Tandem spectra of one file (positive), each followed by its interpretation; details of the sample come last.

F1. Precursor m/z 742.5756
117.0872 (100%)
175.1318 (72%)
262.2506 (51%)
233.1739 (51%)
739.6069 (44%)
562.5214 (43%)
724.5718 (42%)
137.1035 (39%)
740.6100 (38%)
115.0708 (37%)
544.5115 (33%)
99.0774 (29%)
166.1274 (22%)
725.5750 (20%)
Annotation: Tentative composition C42H80NO9+. This scan alone may not settle the call. tR 389 s.

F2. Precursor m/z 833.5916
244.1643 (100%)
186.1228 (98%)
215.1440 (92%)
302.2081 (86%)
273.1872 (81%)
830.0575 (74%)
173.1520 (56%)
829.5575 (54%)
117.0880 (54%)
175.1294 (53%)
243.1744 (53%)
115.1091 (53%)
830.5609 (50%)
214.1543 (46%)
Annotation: Tentatively the lipid PC 40:7 (C48H82NO8P, [M+H]+). The selected precursor is its M+1 isotope peak. tR 391 s.

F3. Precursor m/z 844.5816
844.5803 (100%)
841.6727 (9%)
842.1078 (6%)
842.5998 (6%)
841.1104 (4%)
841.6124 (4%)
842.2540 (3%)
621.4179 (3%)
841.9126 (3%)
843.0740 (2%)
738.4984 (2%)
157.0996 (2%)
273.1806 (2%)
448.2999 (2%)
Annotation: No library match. Formula: undetermined. tR 391 s.

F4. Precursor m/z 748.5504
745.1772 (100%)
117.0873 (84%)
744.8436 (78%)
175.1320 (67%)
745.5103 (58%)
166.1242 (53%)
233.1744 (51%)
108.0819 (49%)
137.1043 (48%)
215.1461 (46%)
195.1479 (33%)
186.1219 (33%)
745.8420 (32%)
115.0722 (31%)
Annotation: Tentative composition C40H78NO11+. The call may need more than this one scan. Much of the strong signal is not assigned to this ion. tR 398 s.

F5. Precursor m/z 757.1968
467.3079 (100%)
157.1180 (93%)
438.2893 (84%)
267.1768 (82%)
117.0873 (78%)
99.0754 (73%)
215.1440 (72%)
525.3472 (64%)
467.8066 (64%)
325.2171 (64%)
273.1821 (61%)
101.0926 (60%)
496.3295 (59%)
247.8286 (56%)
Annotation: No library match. Formula: undetermined. tR 399 s.

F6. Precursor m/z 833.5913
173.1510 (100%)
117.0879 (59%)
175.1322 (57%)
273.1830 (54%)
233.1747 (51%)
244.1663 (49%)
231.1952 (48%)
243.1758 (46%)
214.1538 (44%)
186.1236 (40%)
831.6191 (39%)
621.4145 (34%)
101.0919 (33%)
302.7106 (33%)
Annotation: Tentatively the lipid PC 40:7 (C48H82NO8P, [M+H]+). The selected precursor is its M+1 isotope peak. tR 390 s.

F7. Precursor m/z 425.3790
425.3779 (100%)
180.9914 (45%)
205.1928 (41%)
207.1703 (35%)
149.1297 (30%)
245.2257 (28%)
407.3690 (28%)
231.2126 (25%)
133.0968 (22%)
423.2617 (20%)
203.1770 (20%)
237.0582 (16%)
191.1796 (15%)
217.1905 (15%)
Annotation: Tentative composition C30H49O+. tR 392 s.

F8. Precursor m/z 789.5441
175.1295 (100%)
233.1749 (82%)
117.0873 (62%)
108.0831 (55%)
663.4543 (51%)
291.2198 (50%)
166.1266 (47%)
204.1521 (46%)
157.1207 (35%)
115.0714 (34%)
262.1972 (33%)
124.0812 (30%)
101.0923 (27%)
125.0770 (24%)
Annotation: Tentative composition C46H78O8P+. This ion alone may not settle the call. Much of the strong signal is not assigned to this ion. tR 385 s.

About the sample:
Species: Homo sapiens
Mass spectrometer: maXis
Clinical group: healthy
Material: skin
Study: DrugMetabolism
